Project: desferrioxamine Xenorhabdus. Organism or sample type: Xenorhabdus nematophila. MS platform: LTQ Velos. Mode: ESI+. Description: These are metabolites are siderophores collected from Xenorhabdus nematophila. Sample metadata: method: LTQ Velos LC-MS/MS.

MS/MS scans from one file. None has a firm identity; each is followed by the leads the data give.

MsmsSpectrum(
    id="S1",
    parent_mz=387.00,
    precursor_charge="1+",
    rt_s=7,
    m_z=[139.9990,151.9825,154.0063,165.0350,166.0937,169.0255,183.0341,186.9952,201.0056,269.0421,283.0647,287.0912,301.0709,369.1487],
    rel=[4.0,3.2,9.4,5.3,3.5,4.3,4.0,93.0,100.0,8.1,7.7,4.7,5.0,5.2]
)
Likely inorganic or metal-containing ion. This scan alone may not settle the call. Estimated probability 0.78.

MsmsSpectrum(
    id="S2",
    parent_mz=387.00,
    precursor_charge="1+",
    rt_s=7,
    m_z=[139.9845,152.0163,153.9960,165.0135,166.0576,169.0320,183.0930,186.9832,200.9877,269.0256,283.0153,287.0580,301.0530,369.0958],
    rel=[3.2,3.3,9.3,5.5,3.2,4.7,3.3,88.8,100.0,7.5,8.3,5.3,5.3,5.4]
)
Likely inorganic or metal-containing ion. This scan alone may not settle the call. Estimated probability 0.78.

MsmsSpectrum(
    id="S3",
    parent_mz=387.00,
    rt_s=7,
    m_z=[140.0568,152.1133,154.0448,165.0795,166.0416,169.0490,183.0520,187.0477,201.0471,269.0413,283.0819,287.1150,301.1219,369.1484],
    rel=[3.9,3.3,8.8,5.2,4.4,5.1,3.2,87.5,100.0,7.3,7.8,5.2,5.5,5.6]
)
Likely inorganic or metal-containing ion. This scan alone may not settle the call. Estimated probability 0.78.

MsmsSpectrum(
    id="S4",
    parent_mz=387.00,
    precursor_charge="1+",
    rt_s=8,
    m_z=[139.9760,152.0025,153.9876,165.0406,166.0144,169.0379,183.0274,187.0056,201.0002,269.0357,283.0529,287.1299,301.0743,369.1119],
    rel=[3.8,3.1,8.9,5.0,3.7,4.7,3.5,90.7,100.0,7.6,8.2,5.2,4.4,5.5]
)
Likely inorganic or metal-containing ion. This scan alone may not settle the call. Estimated probability 0.78.

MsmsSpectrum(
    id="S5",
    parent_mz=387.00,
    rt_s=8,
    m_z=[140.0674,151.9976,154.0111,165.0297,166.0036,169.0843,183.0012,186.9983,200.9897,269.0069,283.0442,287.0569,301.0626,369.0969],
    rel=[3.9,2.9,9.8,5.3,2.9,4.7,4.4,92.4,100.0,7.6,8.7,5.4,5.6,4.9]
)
Likely inorganic or metal-containing ion. This scan alone may not settle the call. Estimated probability 0.78.

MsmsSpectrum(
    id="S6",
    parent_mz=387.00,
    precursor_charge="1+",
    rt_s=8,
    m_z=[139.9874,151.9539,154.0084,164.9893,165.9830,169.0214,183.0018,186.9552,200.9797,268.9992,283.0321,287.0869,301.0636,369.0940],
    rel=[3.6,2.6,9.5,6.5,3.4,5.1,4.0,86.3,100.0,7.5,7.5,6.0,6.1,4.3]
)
Likely inorganic or metal-containing ion. This scan alone may not settle the call. Estimated probability 0.78.

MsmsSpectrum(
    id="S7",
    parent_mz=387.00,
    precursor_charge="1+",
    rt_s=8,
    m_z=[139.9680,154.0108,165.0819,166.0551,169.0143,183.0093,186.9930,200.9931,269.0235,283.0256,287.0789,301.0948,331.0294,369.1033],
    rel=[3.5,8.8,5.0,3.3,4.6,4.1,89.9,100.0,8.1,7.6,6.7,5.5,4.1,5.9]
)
Likely inorganic or metal-containing ion. This scan alone may not settle the call. Estimated probability 0.78.

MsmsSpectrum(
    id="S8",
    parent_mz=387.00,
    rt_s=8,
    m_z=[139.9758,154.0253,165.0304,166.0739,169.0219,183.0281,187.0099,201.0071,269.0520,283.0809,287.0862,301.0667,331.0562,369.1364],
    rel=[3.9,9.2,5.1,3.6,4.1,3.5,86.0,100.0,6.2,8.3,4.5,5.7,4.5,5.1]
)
Likely inorganic or metal-containing ion. This scan alone may not settle the call. Estimated probability 0.78.

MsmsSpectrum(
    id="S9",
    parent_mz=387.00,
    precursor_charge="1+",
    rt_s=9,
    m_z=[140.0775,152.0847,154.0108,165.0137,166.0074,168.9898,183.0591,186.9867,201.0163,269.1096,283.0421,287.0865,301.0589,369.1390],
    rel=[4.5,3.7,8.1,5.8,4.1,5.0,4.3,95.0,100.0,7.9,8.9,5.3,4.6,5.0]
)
Likely inorganic or metal-containing ion. This scan alone may not settle the call. Estimated probability 0.78.

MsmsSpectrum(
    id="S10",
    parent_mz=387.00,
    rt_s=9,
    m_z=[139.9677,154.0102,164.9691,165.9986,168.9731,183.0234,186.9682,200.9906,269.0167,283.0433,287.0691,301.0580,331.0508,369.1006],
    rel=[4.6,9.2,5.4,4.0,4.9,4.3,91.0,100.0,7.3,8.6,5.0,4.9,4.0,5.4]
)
Likely inorganic or metal-containing ion. This scan alone may not settle the call. Estimated probability 0.78.

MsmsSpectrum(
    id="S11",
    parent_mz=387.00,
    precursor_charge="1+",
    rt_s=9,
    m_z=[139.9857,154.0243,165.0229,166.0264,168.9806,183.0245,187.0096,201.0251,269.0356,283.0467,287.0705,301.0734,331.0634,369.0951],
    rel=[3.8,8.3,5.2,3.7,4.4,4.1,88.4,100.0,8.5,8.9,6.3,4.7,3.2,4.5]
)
Likely inorganic or metal-containing ion. This scan alone may not settle the call. Estimated probability 0.78.

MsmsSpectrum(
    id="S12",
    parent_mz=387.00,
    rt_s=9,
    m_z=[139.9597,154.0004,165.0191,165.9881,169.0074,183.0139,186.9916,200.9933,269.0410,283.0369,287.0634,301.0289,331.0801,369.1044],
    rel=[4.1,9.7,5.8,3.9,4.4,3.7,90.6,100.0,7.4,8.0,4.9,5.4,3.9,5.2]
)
Likely inorganic or metal-containing ion. This scan alone may not settle the call. Estimated probability 0.78.

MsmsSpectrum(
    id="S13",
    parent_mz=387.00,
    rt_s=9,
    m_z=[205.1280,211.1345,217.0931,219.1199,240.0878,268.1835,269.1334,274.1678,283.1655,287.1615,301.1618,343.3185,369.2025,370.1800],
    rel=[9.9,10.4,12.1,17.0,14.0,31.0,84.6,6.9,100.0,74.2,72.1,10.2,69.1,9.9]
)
Likely inorganic or metal-containing ion. This scan alone may not settle the call. Estimated probability 0.78.

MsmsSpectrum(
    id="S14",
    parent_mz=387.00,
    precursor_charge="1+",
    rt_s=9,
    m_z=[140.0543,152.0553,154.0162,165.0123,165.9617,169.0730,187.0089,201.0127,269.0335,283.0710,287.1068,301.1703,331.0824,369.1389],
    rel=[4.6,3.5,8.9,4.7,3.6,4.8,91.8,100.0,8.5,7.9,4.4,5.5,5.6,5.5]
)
Likely inorganic or metal-containing ion. This scan alone may not settle the call. Estimated probability 0.78.

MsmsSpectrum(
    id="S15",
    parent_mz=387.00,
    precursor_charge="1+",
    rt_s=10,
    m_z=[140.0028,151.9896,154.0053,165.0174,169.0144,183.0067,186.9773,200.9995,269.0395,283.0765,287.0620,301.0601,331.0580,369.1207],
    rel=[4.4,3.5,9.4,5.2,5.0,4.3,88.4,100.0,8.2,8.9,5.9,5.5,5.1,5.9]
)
Likely inorganic or metal-containing ion. This scan alone may not settle the call. Estimated probability 0.78.

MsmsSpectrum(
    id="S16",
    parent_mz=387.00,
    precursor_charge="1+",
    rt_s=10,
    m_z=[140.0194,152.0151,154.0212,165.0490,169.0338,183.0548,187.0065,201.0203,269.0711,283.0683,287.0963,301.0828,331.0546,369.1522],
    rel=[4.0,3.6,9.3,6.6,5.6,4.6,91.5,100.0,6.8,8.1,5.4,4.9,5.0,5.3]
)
Likely inorganic or metal-containing ion. This scan alone may not settle the call. Estimated probability 0.78.

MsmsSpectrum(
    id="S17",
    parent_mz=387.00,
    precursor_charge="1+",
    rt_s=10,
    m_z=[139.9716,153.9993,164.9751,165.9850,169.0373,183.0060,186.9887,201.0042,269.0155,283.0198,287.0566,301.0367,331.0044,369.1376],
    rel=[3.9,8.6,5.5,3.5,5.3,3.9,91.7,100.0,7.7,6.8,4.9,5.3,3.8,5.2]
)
Likely inorganic or metal-containing ion. This scan alone may not settle the call. Estimated probability 0.78.

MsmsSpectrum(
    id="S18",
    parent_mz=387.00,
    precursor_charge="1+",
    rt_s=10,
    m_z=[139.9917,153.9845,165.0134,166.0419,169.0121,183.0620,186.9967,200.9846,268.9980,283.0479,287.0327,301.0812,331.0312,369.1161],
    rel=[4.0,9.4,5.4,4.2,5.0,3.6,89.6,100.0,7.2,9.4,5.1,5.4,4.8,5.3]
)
Likely inorganic or metal-containing ion. This scan alone may not settle the call. Estimated probability 0.78.

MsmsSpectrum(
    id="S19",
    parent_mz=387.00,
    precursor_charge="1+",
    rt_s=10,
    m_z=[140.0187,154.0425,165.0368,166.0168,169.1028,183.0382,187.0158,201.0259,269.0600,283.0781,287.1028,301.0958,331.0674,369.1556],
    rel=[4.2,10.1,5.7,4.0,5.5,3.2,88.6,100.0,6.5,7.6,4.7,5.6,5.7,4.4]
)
Likely inorganic or metal-containing ion. This scan alone may not settle the call. Estimated probability 0.78.

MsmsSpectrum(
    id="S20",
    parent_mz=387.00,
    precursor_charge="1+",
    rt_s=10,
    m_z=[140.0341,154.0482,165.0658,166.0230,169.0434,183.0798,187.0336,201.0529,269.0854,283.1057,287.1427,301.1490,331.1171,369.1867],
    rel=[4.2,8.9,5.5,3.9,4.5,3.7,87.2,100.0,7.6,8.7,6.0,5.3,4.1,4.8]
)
Likely inorganic or metal-containing ion. This scan alone may not settle the call. Estimated probability 0.78.

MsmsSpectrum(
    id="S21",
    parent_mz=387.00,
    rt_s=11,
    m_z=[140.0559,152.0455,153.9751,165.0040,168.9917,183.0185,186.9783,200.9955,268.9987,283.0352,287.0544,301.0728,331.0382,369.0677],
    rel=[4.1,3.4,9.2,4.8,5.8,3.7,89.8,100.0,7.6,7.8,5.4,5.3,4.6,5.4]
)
Likely inorganic or metal-containing ion. This scan alone may not settle the call. Estimated probability 0.78.

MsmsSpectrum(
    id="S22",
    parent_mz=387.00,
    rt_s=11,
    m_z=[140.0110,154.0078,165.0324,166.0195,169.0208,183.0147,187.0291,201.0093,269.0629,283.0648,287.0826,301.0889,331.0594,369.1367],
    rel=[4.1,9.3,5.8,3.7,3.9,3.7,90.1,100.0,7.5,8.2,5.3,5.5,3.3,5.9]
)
Likely inorganic or metal-containing ion. This scan alone may not settle the call. Estimated probability 0.78.

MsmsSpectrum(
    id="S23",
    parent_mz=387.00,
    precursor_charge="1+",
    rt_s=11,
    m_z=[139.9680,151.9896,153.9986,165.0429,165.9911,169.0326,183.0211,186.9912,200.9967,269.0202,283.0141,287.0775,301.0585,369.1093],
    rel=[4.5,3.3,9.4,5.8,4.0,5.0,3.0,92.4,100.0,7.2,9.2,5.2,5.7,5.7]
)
Likely inorganic or metal-containing ion. This scan alone may not settle the call. Estimated probability 0.78.

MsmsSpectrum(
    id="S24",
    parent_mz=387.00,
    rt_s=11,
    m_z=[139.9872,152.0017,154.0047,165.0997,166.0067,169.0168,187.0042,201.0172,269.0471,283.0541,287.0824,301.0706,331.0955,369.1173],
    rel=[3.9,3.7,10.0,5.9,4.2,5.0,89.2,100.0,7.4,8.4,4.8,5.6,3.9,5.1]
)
Likely inorganic or metal-containing ion. This scan alone may not settle the call. Estimated probability 0.78.

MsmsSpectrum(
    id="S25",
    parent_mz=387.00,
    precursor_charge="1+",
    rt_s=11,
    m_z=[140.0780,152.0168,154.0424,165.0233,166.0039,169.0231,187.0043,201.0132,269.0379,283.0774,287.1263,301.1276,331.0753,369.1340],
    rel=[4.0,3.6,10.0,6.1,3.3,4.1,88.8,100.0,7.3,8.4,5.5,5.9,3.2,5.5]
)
Likely inorganic or metal-containing ion. This scan alone may not settle the call. Estimated probability 0.78.

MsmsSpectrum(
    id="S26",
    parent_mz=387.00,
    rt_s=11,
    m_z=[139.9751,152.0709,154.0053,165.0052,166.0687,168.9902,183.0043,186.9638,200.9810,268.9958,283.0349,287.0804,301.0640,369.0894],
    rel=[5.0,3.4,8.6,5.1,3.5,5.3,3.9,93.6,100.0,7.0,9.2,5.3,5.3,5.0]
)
Likely inorganic or metal-containing ion. This scan alone may not settle the call. Estimated probability 0.78.

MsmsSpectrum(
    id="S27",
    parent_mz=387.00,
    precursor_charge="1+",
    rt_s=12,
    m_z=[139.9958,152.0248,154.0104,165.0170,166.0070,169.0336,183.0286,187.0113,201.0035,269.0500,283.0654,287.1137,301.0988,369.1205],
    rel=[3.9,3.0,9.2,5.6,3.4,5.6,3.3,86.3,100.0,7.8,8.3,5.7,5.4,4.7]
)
Likely inorganic or metal-containing ion. This scan alone may not settle the call. Estimated probability 0.78.

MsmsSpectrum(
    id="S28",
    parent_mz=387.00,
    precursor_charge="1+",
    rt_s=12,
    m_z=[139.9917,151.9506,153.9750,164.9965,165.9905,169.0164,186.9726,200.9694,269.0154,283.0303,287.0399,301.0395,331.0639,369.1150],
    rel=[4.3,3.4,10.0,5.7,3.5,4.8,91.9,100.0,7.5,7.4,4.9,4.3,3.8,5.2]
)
Likely inorganic or metal-containing ion. This scan alone may not settle the call. Estimated probability 0.78.

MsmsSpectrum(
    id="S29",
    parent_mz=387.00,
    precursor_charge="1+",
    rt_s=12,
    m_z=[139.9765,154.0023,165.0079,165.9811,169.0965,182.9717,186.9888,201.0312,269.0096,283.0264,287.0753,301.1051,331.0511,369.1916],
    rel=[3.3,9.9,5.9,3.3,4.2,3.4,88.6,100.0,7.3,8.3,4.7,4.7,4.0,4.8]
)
Likely inorganic or metal-containing ion. This scan alone may not settle the call. Estimated probability 0.78.
